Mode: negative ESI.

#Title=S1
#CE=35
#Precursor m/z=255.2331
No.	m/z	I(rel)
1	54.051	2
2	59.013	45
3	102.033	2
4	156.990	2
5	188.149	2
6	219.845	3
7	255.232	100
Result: [M-H]- of C16H32O2; a weak lead is Palmitic acid, CCCCCCCCCCCCCCCC(=O)O or something close to it. (p = 0.53). RT = 22.8 min.
Possible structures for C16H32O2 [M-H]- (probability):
Palmitic acid, CCCCCCCCCCCCCCCC(=O)O: 27%
other: 73%
Peak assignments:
255.232: C16H31O2- (precursor)
59.013: C2H3O2- (loss of C14H28)

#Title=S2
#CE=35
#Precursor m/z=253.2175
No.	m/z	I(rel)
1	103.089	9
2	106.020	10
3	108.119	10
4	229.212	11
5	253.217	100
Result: Tentative composition C16H29O2-. RT = 22.8 min

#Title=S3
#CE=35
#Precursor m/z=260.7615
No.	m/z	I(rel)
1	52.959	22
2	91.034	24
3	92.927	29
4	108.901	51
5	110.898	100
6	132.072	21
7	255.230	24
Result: Reads as inorganic or metal-containing ion. A better scan would help confirm this. (p = 0.78). RT = 22.8 min

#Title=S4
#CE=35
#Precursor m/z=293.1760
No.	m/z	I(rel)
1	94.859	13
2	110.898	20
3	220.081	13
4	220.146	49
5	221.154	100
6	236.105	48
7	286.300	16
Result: Formula candidates: C17H25O4- (60% of fragment height). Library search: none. RT = 22.8 min

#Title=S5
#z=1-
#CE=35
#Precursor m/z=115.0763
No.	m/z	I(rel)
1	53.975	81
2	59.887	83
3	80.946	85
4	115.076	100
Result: Tentative composition C6H11O2-. A better scan would help confirm this. Much of the strong signal is not assigned to this ion. RT = 22.8 min

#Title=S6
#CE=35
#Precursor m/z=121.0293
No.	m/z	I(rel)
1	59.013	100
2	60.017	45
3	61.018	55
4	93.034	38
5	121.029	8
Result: Ion C7H5O2-, likely [M-H]- of C7H6O2; structure open. RT = 22.8 min

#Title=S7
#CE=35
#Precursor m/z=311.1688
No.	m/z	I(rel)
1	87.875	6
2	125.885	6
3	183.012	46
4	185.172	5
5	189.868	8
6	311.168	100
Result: Ion C17H27O3S-, likely [M-H]- of C17H28O3S; structure open. Likely class: Benzene and substituted derivatives. (p = 0.79). RT = 22.8 min.
Possible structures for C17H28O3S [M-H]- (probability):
C11-LAS, CCCCCCC(CCCC)c1ccc(S(=O)(=O)O)cc1: 17%
4-undecan-3-ylbenzenesulfonic acid, CCCCCCCCC(CC)c1ccc(S(=O)(=O)O)cc1: 7%
4-undecylbenzenesulfonic acid, CCCCCCCCCCCc1ccc(S(=O)(=O)O)cc1: 5%
other: 71%
Peak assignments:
311.168: C17H27O3S- (precursor)
183.012: C8H7O3S- (loss of C9H20)

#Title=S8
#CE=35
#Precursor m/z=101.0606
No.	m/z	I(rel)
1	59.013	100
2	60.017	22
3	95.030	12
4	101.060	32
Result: Ion C5H9O2-, likely [M-H]- of C5H10O2; structure open. A better scan would help confirm this. (p = 0.71). RT = 22.8 min.
Peak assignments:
101.060: C5H9O2- (precursor)
59.013: C2H3O2- (loss of C3H6)

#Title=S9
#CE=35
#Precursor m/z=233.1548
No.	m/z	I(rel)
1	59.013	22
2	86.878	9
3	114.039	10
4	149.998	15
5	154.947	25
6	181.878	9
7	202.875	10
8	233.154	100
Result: The ion is C15H21O2-. A better scan would help confirm this. RT = 22.8 min

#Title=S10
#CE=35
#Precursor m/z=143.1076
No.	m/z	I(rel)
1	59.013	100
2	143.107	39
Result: Ion C8H15O2-, likely [M-H]- of C8H16O2; structure open. (p = 0.76). RT = 22.9 min.
Possible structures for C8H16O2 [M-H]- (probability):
Hexyl acetate, CCCCCCOC(C)=O: 25%
other: 75%
Peak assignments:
143.107: C8H15O2- (precursor)
59.013: C2H3O2- (loss of C6H12)

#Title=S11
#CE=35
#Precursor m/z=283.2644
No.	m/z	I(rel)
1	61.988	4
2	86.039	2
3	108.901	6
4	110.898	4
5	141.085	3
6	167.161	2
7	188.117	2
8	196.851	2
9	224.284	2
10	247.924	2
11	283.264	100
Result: Tentative composition C18H35O2-. RT = 22.9 min

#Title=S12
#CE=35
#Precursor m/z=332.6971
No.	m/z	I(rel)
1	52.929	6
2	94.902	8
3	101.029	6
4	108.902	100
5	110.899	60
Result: Reads as inorganic or metal-containing ion. (p = 0.65). RT = 22.9 min

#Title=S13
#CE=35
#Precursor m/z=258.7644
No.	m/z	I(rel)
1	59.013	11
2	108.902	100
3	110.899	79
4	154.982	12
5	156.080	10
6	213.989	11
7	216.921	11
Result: Reads as inorganic or metal-containing ion. (p = 0.80). RT = 22.9 min

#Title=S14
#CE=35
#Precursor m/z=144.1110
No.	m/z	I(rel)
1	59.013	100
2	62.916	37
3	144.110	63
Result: Tentative composition C8H15O2-. What was isolated is the M+1 isotope of that ion. (p = 0.66). RT = 22.9 min

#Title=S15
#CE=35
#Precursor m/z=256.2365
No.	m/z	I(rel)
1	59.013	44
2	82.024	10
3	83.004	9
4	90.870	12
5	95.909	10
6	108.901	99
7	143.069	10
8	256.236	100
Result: The ion is C16H31O2-. What was isolated is the M+1 isotope of that ion. RT = 22.9 min

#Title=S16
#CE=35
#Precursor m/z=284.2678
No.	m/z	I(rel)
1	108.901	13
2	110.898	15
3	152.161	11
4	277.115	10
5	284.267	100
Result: Tentative composition C18H35O2-. What was isolated is the M+1 isotope of that ion. RT = 22.9 min

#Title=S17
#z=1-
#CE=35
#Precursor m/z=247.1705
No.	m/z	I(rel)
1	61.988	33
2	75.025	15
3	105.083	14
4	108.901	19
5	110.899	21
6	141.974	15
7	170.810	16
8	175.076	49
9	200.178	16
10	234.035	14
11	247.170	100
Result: Tentative composition C16H23O2-. RT = 22.9 min

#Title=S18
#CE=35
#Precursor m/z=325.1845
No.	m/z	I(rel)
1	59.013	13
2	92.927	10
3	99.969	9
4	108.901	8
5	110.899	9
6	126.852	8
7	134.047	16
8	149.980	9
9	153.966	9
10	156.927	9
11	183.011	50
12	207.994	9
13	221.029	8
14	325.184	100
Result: Tentative composition C18H29O3S-. A better scan would help confirm this. RT = 22.9 min

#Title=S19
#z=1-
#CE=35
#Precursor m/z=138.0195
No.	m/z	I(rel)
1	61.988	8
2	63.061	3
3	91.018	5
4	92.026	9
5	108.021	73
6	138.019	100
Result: The ion is C6H4NO3-. RT = 22.9 min

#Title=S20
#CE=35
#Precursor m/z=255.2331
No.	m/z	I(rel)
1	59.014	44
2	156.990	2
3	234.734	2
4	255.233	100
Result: Ion C16H31O2-, likely [M-H]- of C16H32O2; structure open. (p = 0.74). RT = 22.9 min.
Possible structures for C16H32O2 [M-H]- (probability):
tetradecan-2-yl acetate, CCCCCCCCCCCCC(C)OC(C)=O: 6%
Tetradecyl acetate, CCCCCCCCCCCCCCOC(C)=O: 5%
tetradecan-6-yl acetate, CCCCCCCCC(CCCCC)OC(C)=O: 5%
tetradecan-7-yl acetate, CCCCCCCC(CCCCCC)OC(C)=O: 4%
other: 80%
Peak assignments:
255.233: C16H31O2- (precursor)
59.014: C2H3O2- (loss of C14H28)

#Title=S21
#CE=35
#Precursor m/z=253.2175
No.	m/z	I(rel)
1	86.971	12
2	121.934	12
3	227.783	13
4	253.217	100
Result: Tentative composition C16H29O2-. RT = 22.9 min

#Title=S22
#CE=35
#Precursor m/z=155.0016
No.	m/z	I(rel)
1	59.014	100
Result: Tentative composition C3H7O5S-. This spectrum alone may not be enough to confirm it. (p = 0.78). RT = 22.9 min.
Possible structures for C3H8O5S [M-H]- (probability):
LLQ, O=S(=O)(O)CC(O)CO: 45%
2,2-dihydroxypropane-1-sulfonic acid, CC(O)(O)CS(=O)(=O)O: 3%
other: 52%
Peak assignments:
59.014: C2H3O2- (loss of CH4O3S)

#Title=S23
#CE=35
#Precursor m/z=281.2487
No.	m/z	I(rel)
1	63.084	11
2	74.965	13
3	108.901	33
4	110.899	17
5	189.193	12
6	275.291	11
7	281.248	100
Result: Tentative composition C18H33O2-. RT = 22.9 min

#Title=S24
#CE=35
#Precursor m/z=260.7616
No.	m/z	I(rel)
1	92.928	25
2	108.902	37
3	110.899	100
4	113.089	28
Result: Reads as inorganic or metal-containing ion. A better scan would help confirm this. (p = 0.78). RT = 22.9 min

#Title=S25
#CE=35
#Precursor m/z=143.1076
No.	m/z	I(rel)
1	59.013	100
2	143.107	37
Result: Ion C8H15O2-, likely [M-H]- of C8H16O2; structure open. (p = 0.77). RT = 22.9 min.
Possible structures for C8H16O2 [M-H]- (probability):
Hexyl acetate, CCCCCCOC(C)=O: 25%
other: 75%
Peak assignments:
143.107: C8H15O2- (precursor)
59.013: C2H3O2- (loss of C6H12)

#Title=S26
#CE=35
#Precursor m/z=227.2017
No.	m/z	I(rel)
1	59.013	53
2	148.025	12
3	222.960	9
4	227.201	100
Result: Ion C14H27O2-, likely [M-H]- of C14H28O2; structure open. (p = 0.82). RT = 22.9 min.
Possible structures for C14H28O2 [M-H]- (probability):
Dodecyl acetate, CCCCCCCCCCCCOC(C)=O: 25%
other: 75%
Peak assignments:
227.201: C14H27O2- (precursor)
59.013: C2H3O2- (loss of C12H24)

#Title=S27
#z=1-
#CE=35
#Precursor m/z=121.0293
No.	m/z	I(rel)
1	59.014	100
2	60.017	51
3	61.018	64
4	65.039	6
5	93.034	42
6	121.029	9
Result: Ion C7H5O2-, likely [M-H]- of C7H6O2; structure open. RT = 22.9 min

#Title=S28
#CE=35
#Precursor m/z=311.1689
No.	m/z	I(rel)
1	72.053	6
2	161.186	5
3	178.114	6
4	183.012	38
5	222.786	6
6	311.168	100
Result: Ion C17H27O3S-, likely [M-H]- of C17H28O3S; structure open. Likely class: Benzene and substituted derivatives. A better scan would help confirm this. (p = 0.93). RT = 22.9 min.
Possible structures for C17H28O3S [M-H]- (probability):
4-undecan-3-ylbenzenesulfonic acid, CCCCCCCCC(CC)c1ccc(S(=O)(=O)O)cc1: 12%
4-undecan-6-ylbenzenesulfonic acid, CCCCCC(CCCCC)c1ccc(S(=O)(=O)O)cc1: 10%
C11-LAS, CCCCCCC(CCCC)c1ccc(S(=O)(=O)O)cc1: 6%
4-undecan-2-ylbenzenesulfonic acid, CCCCCCCCCC(C)c1ccc(S(=O)(=O)O)cc1: 6%
other: 66%
Peak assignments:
311.168: C17H27O3S- (precursor)
183.012: C8H7O3S- (loss of C9H20)

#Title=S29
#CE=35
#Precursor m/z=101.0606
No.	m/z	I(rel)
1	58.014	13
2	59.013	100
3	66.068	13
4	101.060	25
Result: Tentative composition C5H9O2-. (p = 0.68). RT = 22.9 min.
Peak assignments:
101.060: C5H9O2- (precursor)
59.013: C2H3O2- (loss of C3H6)

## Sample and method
Species: Vibrio cholerae
Mass spectrometer: Thermo Fusion Orbitrap
Method: hilic neg
Material: bacterial cells
Strain: N16961 background
This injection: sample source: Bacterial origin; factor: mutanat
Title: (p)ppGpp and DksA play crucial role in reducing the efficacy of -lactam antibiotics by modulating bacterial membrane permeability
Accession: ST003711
